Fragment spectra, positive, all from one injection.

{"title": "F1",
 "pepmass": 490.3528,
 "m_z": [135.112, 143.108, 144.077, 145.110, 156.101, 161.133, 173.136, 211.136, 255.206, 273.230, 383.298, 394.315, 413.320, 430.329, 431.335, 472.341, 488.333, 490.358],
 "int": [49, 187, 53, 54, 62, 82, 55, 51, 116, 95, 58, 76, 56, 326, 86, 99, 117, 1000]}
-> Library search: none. No confident formula. Neutral losses: H2O to 472.341. Low-mass fragments fit 135.112 C5H15N2O2+. RT = 4.7 min

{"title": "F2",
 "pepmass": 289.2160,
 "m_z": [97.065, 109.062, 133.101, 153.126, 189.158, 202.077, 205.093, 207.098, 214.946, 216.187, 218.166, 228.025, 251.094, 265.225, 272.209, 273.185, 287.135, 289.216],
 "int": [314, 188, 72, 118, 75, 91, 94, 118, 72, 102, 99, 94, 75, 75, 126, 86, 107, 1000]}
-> C19H29O2+; most likely C19H28O2 as [M+H]+. No structure assigned. RT = 4.6 min

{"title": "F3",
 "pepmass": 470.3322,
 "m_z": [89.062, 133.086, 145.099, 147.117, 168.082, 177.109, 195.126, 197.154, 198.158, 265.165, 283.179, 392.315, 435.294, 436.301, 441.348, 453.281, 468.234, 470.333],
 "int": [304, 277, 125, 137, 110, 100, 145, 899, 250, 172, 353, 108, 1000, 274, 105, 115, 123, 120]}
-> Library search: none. No confident formula. Neutral losses: H2O + NH3 to 435.294. Low-mass fragments fit 147.117 C11H15+. RT = 4.5 min

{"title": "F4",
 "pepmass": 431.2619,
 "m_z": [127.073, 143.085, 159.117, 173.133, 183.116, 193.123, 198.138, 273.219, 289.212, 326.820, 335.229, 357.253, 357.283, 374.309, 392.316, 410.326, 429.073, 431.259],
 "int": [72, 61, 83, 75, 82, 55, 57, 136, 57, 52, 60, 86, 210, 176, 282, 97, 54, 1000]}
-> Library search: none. No confident formula. Low-mass fragments fit 159.117 C12H15+, 143.085 C11H11+. RT = 4.4 min

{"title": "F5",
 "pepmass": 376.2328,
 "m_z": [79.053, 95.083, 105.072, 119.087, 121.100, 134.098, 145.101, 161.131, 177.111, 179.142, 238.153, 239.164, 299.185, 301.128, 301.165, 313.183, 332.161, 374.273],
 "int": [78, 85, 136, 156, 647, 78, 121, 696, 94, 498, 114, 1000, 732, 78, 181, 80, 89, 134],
 "assignment": ["", "", "", "", "C9H13+", "", "C11H13+", "", "", "C12H19O+ loss of C6H15NO6", "", "C14H23O3+ loss of C4H11NO4", "C16H27O5+ loss of C2H7NO2", "", "C15H25O6+ loss of C3H9NO", "", "", ""]}
-> C18H34NO7+; most likely C18H30O7 as [M+NH4]+. No structure assigned. This scan alone may not settle the call. Confidence 0.89. RT = 4.7 min

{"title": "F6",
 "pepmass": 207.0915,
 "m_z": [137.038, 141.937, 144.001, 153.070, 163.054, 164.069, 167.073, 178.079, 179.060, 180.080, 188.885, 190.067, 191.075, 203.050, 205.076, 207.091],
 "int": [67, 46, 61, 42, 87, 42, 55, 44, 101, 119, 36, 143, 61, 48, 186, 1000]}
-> C14H11N2+; most likely C14H10N2 as [M+H]+. No structure assigned. RT = 4.6 min

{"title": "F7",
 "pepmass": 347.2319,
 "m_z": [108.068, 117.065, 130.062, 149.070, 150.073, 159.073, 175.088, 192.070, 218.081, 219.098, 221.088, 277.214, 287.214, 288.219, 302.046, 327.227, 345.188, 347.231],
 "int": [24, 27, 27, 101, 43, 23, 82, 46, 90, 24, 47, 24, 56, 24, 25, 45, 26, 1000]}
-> Ion formula probably C20H31N2O3+. This scan alone may not settle the call. RT = 4.7 min

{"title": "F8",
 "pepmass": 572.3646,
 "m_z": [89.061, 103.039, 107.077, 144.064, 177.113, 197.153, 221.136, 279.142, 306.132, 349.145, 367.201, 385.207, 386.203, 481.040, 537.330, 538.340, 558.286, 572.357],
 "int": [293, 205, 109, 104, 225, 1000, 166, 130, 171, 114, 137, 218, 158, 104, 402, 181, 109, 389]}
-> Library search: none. No confident formula. Low-mass fragments fit 103.039 C4H7O3+. RT = 4.6 min

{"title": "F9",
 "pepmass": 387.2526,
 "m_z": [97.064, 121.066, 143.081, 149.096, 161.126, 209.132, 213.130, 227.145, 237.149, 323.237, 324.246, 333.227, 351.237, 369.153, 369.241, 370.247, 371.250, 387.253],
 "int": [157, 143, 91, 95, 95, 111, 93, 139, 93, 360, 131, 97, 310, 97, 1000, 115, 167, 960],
 "assignment": ["C6H9O+", "", "", "C10H13O+", "", "C16H17+ loss of C8H18O4", "", "", "", "C23H31O+ loss of CH2O2 + H2O", "", "", "", "", "C24H33O3+ loss of H2O", "", "", "C24H35O4+ (precursor)"]}
-> C24H35O4+; most likely C24H34O4 as [M+H]+. No structure assigned. Confidence 0.80. RT = 4.7 min.
Chance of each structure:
0.14 3,12-Dioxochol-4-en-24-oic Acid, CC(CCC(=O)O)C1CCC2C3CCC4=CC(=O)CCC4(C)C3CC(=O)C12C as [M+H]+
0.08 3alpha-Hydroxy-12-oxo-5beta-chola-7,9(11)-dien-24-oic Acid, CC(CCC(=O)O)C1CCC2C3=CCC4CC(O)CCC4(C)C3=CC(=O)C21C as [M+H]+
0.06 3,12-Dioxo-5beta-chol-8(14)-en-24-oic Acid, CC(CCC(=O)O)C1CCC2=C3CCC4CC(=O)CCC4(C)C3CC(=O)C21C as [M+H]+
0.05 3a-7,12-diketo-cholanic-acid, CC(CCC(=O)O)C1CCC2C3C(=O)CC4CC(O)CCC4(C)C3CC(=O)C12C as [M+H-H2O]+
0.04 7,12-Dioxochol-5-en-24-oic Acid, CC(CCC(=O)O)C1CCC2C3C(=O)C=C4CCCCC4(C)C3CC(=O)C12C as [M+H]+
0.63 other

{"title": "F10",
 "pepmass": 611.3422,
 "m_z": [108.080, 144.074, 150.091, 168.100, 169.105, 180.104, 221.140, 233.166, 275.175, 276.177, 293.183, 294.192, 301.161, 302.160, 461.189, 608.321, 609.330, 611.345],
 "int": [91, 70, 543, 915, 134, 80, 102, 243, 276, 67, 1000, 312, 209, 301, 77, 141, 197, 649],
 "assignment": ["C7H10N+", "", "C9H12NO+", "C7H12N4O+•", "", "", "", "", "C16H23N2O2+", "", "", "C16H26N2O3+•", "", "C14H24NO6+", "", "", "", "C33H47N4O7+ (precursor)"]}
-> C33H47N4O7+; most likely C33H46N4O7 as [M+H]+. No structure assigned. This scan alone may not settle the call. Confidence 0.77. RT = 4.2 min

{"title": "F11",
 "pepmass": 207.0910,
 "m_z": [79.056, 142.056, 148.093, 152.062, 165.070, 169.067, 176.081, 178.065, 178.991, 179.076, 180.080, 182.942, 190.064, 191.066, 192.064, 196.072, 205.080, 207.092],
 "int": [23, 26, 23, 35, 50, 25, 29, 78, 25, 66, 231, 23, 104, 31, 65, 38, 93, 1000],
 "assignment": ["", "", "", "C12H8+•", "C13H9+ loss of CH2N2", "", "", "C13H8N+ loss of CH3N", "", "", "C13H10N+ loss of HCN", "", "C14H8N+ loss of NH3", "", "", "", "", "C14H11N2+ (precursor)"]}
-> C14H11N2+; most likely C14H10N2 as [M+H]+. No structure assigned. This scan alone may not settle the call. Confidence 0.84. RT = 4.2 min

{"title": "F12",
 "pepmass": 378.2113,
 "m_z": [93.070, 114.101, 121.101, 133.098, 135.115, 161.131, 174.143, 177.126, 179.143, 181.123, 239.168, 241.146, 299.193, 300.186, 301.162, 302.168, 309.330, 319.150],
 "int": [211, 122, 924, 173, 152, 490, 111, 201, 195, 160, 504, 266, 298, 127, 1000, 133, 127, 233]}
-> Ion formula probably C17H32NO8+. This scan alone may not settle the call. RT = 4.6 min

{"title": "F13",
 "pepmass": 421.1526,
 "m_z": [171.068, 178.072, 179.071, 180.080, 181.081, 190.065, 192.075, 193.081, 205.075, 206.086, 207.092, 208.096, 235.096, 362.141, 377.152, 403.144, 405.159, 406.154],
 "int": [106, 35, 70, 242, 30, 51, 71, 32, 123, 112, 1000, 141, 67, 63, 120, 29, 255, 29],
 "assignment": ["C8H12ClN2+", "", "", "C13H10N+", "", "C14H8N+", "", "", "C14H9N2+", "C13H15Cl+•", "C14H11N2+", "", "C14H11N4+ loss of C8H11ClN2O", "", "", "", "", ""]}
-> Tentatively Losartan Carboxaldehyde, CCCCc1nc(Cl)c(C=O)n1Cc1ccc(-c2ccccc2-c2nn[nH]n2)cc1 (C22H21ClN6O, [M+H]+). Likely class: Azoles. Confidence 0.57. RT = 4.3 min.
Chance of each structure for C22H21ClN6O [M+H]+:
0.57 Losartan Carboxaldehyde, CCCCc1nc(Cl)c(C=O)n1Cc1ccc(-c2ccccc2-c2nn[nH]n2)cc1
0.43 other

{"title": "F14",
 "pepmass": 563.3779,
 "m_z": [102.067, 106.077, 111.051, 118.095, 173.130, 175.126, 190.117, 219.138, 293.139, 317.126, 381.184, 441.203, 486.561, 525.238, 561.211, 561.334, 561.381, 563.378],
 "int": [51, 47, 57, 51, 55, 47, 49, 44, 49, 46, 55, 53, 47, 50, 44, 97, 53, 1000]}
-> Ion formula probably C27H56NaO10+. This ion alone may not settle the call. RT = 4.7 min

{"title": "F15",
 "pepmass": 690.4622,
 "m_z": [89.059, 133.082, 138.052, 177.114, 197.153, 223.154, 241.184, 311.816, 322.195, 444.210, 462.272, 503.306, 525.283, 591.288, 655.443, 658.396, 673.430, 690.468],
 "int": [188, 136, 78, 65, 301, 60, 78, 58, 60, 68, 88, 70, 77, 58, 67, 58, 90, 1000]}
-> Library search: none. No confident formula. Low-mass fragments fit 89.059 C4H9O2+. Often a marker: 89.059 (polyethylene glycol unit); isomers are possible. RT = 4.6 min

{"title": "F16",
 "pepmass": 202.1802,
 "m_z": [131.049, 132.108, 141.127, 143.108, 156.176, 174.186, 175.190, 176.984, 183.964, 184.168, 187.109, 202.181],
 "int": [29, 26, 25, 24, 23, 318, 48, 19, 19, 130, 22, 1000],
 "assignment": ["", "", "C9H17O+ loss of C2H7NO", "", "", "C10H24NO+ loss of CO", "", "", "", "", "", "C11H24NO2+ (precursor)"]}
-> C11H24NO2+; most likely C11H23NO2 as [M+H]+. No structure assigned. This scan alone may not settle the call. Confidence 0.88. RT = 4.3 min

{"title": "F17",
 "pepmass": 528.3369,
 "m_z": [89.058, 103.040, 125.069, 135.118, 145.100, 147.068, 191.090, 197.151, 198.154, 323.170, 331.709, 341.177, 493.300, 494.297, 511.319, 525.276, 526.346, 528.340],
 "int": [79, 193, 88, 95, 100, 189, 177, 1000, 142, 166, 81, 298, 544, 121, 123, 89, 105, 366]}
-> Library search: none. No confident formula. Neutral losses: H2O + NH3 to 493.300. RT = 4.5 min

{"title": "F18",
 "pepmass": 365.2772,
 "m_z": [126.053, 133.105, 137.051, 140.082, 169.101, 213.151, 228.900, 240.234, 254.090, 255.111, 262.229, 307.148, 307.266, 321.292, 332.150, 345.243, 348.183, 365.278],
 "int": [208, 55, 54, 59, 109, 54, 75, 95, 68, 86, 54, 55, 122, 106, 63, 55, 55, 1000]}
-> [M+Na]+ of C19H38N2O3; a weak lead is Lauramidopropyl betaine, CCCCCCCCCCCC(=O)NCCC[N+](C)(C)CC(=O)[O-] or something close to it. RT = 4.6 min

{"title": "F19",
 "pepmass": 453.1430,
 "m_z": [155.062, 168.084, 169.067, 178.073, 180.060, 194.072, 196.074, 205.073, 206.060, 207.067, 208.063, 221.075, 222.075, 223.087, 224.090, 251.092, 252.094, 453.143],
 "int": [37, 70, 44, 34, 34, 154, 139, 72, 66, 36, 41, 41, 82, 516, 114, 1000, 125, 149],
 "assignment": ["", "", "", "", "", "C11H13ClN+", "", "C8H14ClN2O2+", "C14H8NO+", "", "C10H11ClN3+", "", "C6H13ClN5O2+", "C13H16ClO+", "", "C14H11N4O+", "", "C22H22ClN6O3+ (precursor)"]}
-> [M+H]+ of C22H21ClN6O3; a weak lead is CCCCc1nc(Cl)c(C(=O)O)n1Cc1ccc(-c2ccc(O)cc2-c2nn[nH]n2)cc1 or something close to it. Likely class: Benzene and substituted derivatives. Confidence 0.52. RT = 4.2 min.
Chance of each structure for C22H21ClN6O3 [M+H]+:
0.09 CCCCc1nc(Cl)c(C(=O)O)n1Cc1ccc(-c2ccccc2-c2nn[nH]n2)c(O)c1 (in silico)
0.08 CCCCc1nc(Cl)c(C(=O)O)n1Cc1ccc(-c2ccc(O)cc2-c2nn[nH]n2)cc1
0.04 CCCCc1nc(Cl)c(C(=O)O)n1Cc1ccc(-c2cc(O)ccc2-c2nn[nH]n2)cc1 (in silico)
0.79 other

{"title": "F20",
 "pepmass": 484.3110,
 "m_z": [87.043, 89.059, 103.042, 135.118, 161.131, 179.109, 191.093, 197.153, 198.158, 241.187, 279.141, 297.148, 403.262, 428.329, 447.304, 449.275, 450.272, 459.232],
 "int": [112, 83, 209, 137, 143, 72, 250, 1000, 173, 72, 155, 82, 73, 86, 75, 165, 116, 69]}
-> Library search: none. No confident formula. Low-mass fragments fit 89.059 C4H9O2+, 87.043 C4H7O2+. RT = 4.5 min

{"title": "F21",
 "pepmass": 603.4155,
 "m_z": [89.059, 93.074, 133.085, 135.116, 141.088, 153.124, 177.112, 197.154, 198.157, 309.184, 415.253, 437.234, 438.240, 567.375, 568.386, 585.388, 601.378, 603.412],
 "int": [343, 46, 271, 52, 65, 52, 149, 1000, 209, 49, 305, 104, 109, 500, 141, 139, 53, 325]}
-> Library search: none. No confident formula. Low-mass fragments fit 135.116 C10H15+, 89.059 C4H9O2+. Often a marker: 89.059 (polyethylene glycol unit); isomers are possible. RT = 4.6 min

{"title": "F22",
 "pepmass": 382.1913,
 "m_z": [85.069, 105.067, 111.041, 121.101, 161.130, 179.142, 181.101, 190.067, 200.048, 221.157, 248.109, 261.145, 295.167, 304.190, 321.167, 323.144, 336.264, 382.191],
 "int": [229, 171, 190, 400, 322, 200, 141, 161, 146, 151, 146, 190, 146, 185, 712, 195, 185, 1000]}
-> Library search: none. No confident formula. Low-mass fragments fit 121.101 C9H13+. RT = 4.7 min

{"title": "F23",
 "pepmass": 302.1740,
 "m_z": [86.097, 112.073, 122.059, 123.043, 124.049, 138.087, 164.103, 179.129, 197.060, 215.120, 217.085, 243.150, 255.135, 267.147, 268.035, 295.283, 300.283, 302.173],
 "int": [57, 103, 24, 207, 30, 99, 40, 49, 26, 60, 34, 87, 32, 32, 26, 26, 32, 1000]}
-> Ion formula probably C18H24NO3+. This scan alone may not settle the call. RT = 4.3 min

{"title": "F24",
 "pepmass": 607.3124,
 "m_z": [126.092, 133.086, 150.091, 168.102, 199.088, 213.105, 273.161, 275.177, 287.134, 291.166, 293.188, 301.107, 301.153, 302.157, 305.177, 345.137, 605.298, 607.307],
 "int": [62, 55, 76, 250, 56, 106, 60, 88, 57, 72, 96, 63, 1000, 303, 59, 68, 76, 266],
 "assignment": ["C7H12NO+", "", "C9H12NO+", "C9H14NO2+", "", "", "", "", "C11H19N4O5+", "C11H23N4O5+", "C21H25O+", "", "C17H21N2O3+", "", "", "", "", "C33H43N4O7+ (precursor)"]}
-> Ion formula probably C33H43N4O7+. Likely class: Tetrapyrroles and derivatives. Confidence 0.59. RT = 4.2 min

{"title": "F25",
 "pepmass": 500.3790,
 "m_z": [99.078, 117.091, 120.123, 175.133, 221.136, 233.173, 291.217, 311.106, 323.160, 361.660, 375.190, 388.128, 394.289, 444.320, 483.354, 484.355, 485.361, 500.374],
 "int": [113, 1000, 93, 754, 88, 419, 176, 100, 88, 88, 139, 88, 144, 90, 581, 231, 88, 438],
 "assignment": ["", "C6H13O2+", "", "C9H19O3+", "", "C12H25O4+", "", "", "", "", "", "", "", "", "", "", "", "C24H54NO9+ (precursor)"]}
-> Tentatively PPG (8), CC(O)COC(C)COC(C)COC(C)COC(C)COC(C)COC(C)COC(C)CO (C24H50O9, [M+NH4]+). Likely class: Organooxygen compounds. Confidence 0.52. RT = 4.4 min.
Chance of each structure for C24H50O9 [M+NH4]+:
0.52 PPG (8), CC(O)COC(C)COC(C)COC(C)COC(C)COC(C)COC(C)COC(C)CO
0.48 other

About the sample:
Source: Homo sapiens
MS platform: maXis impact HD
Study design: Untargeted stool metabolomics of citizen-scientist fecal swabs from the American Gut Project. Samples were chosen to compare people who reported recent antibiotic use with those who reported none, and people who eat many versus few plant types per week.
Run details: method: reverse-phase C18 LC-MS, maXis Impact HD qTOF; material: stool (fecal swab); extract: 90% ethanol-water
Dataset: American Gut Phase 1 - Metabolomics
